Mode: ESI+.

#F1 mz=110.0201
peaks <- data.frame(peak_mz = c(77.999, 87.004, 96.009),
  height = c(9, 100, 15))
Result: Likely magnesium adduct ion: MgC2H4N3O+. Confidence 0.92. RT = 355 s

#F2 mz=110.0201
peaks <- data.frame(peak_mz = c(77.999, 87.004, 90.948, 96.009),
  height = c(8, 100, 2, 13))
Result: Likely magnesium adduct ion: MgC2H4N3O+. Confidence 0.92. RT = 360 s

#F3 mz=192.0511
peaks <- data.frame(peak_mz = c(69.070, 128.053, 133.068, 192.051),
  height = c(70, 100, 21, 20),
  annotation = c("C5H9+ (loss of C2H5NOS2)", "C6H10NS+ from *CCCCCN=C=S", "C6H13OS+ from *CCCCC[S+](C)[O-]", "C7H14NOS2+ precursor"))
Result: [M+H]+ of C7H13NOS2, probably 1-isothiocyanato-5-(methylsulfinyl)pentane, C[S+]([O-])CCCCCN=C=S. Likely class: Sulfoxides. Confidence 0.78. RT = 367 s.
Candidates for C7H13NOS2 [M+H]+, with the chance of each: 0.78 1-isothiocyanato-5-(methylsulfinyl)pentane, C[S+]([O-])CCCCCN=C=S; 0.22 other

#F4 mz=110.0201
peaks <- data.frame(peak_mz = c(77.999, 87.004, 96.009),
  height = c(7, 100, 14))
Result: Likely magnesium adduct ion: MgC2H4N3O+. Confidence 0.92. RT = 346 s

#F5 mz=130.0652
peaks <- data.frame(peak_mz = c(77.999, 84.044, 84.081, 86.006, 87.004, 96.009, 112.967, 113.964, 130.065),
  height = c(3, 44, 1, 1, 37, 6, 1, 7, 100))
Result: Tentative composition C9H8N+. RT = 365 s

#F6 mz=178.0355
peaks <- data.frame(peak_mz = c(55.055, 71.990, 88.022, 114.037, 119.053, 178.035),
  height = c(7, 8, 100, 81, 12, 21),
  annotation = c("C4H7+ (loss of C2H5NOS2)", "C2H2NS+ (loss of C4H10OS)", "C3H6NS+ (loss of C3H6OS)", "C5H8NS+ from *CCCCN=C=S", "C5H11OS+ from *CCCC[S+](C)[O-]", "C6H12NOS2+ precursor"))
Result: [M+H]+ of C6H11NOS2, probably sulforaphane, C[S+]([O-])CCCCN=C=S. Confidence 0.88. RT = 365 s.
Candidates for C6H11NOS2 [M+H]+, with the chance of each: 0.88 sulforaphane, C[S+]([O-])CCCCN=C=S; 0.04 1-isothiocyanato-3-methylsulfinylbutane, CC(CCN=C=S)S(C)=O; 0.08 other

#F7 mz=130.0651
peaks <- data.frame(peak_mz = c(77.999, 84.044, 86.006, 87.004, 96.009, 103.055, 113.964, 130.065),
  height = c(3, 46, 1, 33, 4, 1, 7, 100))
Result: The ion is C9H8N+. Possibly formed in the source. RT = 351 s

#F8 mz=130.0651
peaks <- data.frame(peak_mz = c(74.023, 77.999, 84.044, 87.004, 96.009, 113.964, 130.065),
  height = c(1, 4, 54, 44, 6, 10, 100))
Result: The ion is C9H8N+. Possibly formed in the source. RT = 361 s

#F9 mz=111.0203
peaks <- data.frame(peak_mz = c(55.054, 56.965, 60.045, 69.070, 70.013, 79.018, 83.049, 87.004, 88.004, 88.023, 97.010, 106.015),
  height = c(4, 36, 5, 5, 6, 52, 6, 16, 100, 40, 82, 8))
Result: No confident formula. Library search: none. RT = 356 s

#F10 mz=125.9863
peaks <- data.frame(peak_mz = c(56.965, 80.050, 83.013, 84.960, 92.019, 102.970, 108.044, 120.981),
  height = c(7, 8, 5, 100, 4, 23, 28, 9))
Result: Likely calcium adduct ion: CaC3H4NO2+. Confidence 0.65. RT = 354 s

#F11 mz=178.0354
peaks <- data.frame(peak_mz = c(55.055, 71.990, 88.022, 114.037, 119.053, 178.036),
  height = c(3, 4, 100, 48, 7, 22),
  annotation = c(NA, "C2H2NS+ (loss of C4H10OS)", "C3H6NS+ (loss of C3H6OS)", "C5H8NS+ from *CCCCN=C=S", "C5H11OS+ from *CCCC[S+](C)[O-]", "C6H12NOS2+ precursor"))
Result: [M+H]+ of C6H11NOS2, probably sulforaphane, C[S+]([O-])CCCCN=C=S. Likely class: Sulfoxides. Confidence 0.88. RT = 362 s.
Candidates for C6H11NOS2 [M+H]+, with the chance of each: 0.88 sulforaphane, C[S+]([O-])CCCCN=C=S; 0.04 1-isothiocyanato-3-methylsulfinylbutane, CC(CCN=C=S)S(C)=O; 0.08 other

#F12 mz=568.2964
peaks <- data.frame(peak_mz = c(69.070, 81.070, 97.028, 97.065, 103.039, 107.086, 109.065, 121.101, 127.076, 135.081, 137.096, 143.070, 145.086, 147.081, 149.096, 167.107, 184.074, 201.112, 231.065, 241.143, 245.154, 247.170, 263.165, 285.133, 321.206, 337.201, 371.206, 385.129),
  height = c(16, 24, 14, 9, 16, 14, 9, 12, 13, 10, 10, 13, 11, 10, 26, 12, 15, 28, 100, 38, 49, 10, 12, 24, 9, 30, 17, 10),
  annotation = c("C5H9+", "C6H9+", "C5H5O2+", "C6H9O+", "C4H7O3+", "C8H11+", "C7H9O+", "C9H13+", "C7H11O2+", "C9H11O+", "C9H13O+", "C7H11O3+", "C7H13O3+", "C10H11O+", "C10H13O+", "C10H15O2+", "C9H12O4+•", "C10H17O4+", "C13H11O4+", "C13H21O4+", "C16H21O2+", "C16H23O2+", "C16H23O3+", "C14H21O6+", NA, NA, "C19H31O7+ (loss of C6H15NO6)", NA))
Result: Tentative composition C25H46NO13+. Confidence 0.63. RT = 368 s

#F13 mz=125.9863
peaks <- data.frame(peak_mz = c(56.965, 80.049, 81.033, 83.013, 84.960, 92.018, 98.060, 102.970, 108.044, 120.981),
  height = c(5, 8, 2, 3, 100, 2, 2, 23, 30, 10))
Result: Likely calcium adduct ion: CaC3H4NO2+. Confidence 0.65. RT = 365 s

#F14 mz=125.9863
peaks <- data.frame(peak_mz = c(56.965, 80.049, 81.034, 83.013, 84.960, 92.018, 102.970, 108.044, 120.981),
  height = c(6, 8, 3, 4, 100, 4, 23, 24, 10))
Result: Likely calcium adduct ion: CaC3H4NO2+. Confidence 0.65. RT = 346 s

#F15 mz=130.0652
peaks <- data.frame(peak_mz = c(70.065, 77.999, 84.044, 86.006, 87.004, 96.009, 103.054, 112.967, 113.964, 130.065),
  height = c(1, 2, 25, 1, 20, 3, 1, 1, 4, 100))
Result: Tentative composition C9H8N+. RT = 347 s

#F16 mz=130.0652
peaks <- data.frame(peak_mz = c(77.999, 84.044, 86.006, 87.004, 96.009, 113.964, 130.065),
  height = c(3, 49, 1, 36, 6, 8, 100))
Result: The ion is C9H8N+. Possibly formed in the source. RT = 354 s

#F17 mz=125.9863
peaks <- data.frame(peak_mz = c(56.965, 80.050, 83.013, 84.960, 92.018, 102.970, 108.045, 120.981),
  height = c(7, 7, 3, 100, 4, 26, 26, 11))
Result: Likely calcium adduct ion: CaC3H4NO2+. Confidence 0.65. RT = 357 s

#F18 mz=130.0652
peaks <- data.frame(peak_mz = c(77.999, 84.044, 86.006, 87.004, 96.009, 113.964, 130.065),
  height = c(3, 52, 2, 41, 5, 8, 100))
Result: The ion is C9H8N+. Possibly formed in the source. RT = 358 s

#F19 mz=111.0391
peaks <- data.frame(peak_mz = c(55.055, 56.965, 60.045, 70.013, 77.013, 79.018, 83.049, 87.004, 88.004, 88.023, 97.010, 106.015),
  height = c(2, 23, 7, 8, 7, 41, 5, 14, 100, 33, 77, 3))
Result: By mass alone: 60.045 C2H6NO+. No confident formula. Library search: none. RT = 363 s

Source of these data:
Species: Arabidopsis thaliana
MS platform: Q Exactive
This injection: genotype: tt4-2 mutant expressing kava CHS
Study: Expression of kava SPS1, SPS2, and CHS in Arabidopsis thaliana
Tags: kava, Piper methysticum
